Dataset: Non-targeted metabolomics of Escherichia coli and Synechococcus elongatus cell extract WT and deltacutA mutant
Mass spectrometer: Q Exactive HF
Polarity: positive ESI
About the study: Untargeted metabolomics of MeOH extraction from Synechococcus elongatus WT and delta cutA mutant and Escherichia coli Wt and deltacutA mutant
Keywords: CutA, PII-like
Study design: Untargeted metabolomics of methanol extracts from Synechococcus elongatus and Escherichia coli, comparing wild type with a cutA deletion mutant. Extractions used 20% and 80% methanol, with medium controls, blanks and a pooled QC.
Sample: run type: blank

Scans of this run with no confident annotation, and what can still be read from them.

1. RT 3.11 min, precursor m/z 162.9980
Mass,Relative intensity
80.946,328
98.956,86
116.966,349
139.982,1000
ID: Reads as inorganic or metal-containing ion.

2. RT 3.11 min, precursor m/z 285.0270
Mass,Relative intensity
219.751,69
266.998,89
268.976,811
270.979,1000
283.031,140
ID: Reads as inorganic or metal-containing ion.

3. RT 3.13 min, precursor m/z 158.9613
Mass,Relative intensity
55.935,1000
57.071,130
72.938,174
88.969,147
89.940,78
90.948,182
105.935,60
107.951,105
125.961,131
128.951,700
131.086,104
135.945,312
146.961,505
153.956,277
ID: Reads as inorganic or metal-containing ion.

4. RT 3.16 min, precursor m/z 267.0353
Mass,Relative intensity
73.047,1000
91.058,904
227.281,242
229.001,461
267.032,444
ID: Reads as metal adduct ion. A better scan would help confirm this.

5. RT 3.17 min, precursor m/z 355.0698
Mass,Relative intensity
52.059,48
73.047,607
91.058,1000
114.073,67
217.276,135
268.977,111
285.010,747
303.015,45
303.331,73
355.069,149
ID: Reads as siloxane background ion.

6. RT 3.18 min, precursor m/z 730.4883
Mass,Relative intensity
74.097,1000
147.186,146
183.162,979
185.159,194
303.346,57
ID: Formula candidates: C42H68NO9+, score 0.44. Low-mass fragments fit 74.097 C4H12N+.

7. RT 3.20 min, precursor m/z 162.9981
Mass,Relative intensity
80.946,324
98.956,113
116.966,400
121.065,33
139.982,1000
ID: Reads as inorganic or metal-containing ion.

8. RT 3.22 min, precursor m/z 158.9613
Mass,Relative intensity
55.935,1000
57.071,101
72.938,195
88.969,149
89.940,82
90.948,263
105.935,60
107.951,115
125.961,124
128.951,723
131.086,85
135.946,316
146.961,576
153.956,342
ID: Reads as inorganic or metal-containing ion.

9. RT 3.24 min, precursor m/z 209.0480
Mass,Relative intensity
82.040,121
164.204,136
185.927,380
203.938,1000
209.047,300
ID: Reads as inorganic or metal-containing ion. A better scan would help confirm this.

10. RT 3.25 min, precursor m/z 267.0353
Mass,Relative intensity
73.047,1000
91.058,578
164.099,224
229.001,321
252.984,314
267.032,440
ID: Reads as metal adduct ion. A better scan would help confirm this.

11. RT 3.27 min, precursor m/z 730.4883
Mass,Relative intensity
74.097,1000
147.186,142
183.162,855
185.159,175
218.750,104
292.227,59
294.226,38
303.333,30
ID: Formula candidates: C42H68NO9+, score 0.38. Low-mass fragments fit 74.097 C4H12N+.

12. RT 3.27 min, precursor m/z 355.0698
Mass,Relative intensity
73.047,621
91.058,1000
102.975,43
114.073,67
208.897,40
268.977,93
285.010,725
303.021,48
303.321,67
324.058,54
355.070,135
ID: Reads as siloxane background ion.

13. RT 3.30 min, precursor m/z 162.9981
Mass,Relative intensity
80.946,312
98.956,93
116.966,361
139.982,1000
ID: Reads as inorganic or metal-containing ion.

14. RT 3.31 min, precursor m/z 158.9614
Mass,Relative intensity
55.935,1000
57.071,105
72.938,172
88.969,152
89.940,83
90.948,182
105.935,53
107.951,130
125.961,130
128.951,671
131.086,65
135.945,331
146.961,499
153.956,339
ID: Reads as inorganic or metal-containing ion.

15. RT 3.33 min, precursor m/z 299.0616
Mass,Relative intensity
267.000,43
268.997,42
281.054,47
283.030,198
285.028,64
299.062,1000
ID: Reads as metal adduct ion.

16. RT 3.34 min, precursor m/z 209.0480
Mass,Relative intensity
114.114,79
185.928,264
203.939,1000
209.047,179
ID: Reads as inorganic or metal-containing ion. A better scan would help confirm this.

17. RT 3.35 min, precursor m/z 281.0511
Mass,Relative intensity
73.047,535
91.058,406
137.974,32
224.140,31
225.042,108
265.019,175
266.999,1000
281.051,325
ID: Reads as siloxane background ion.

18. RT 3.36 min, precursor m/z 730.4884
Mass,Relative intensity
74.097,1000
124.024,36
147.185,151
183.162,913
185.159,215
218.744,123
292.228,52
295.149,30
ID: Formula candidates: C42H68NO9+, score 0.61. The first would be C42H67NO9 as [M+H]+. Under C42H68NO9+: assigned ions: 292.228 C18H30NO2+, 74.097 C4H12N+.

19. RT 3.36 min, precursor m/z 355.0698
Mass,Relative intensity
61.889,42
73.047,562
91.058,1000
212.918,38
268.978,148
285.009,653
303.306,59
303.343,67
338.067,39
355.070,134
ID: Reads as siloxane background ion.

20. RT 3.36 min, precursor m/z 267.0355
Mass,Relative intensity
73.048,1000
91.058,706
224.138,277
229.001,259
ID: Reads as siloxane background ion.

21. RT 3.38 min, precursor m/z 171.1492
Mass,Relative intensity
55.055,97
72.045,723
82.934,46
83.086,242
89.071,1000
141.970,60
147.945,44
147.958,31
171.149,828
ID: C9H19N2O+; most likely C9H18N2O as [M+H]+. No structure assigned.
Peak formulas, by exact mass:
- 55.055 C4H7+ (loss of C5H12N2O)
- 72.045 C3H6NO+ (loss of C6H13N)
- 83.086 C6H11+ (loss of C3H8N2O)
- 89.071 C3H9N2O+ (loss of C6H10)
- 171.149 C9H19N2O+ precursor
Structure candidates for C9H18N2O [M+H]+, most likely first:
- 3-Cyclohexyl-1,1-dimethylurea, CN(C)C(=O)NC1CCCCC1, p=28%
- none of these, p=72%

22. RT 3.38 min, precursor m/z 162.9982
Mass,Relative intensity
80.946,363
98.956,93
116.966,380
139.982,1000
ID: Reads as inorganic or metal-containing ion.

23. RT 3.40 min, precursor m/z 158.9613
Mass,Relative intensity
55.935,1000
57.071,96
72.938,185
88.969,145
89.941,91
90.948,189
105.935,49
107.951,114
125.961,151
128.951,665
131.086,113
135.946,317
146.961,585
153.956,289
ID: Reads as inorganic or metal-containing ion.

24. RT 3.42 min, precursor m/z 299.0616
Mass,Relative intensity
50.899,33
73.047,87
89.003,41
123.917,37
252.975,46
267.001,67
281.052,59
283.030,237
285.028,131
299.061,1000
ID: Reads as metal adduct ion.

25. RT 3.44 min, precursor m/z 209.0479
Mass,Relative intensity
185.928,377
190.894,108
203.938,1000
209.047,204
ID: Reads as inorganic or metal-containing ion. A better scan would help confirm this.

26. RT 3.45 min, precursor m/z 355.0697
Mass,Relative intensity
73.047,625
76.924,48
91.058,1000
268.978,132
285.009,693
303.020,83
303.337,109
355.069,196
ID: Reads as siloxane background ion.

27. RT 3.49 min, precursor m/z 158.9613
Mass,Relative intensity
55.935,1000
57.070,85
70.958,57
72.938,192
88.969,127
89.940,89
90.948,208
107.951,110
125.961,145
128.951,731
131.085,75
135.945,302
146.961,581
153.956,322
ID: Reads as inorganic or metal-containing ion.

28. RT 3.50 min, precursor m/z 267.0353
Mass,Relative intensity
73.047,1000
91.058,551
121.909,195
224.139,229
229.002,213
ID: Reads as siloxane background ion.

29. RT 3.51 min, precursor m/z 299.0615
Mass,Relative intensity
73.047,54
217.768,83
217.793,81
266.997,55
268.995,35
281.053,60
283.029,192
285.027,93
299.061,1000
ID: Reads as metal adduct ion.
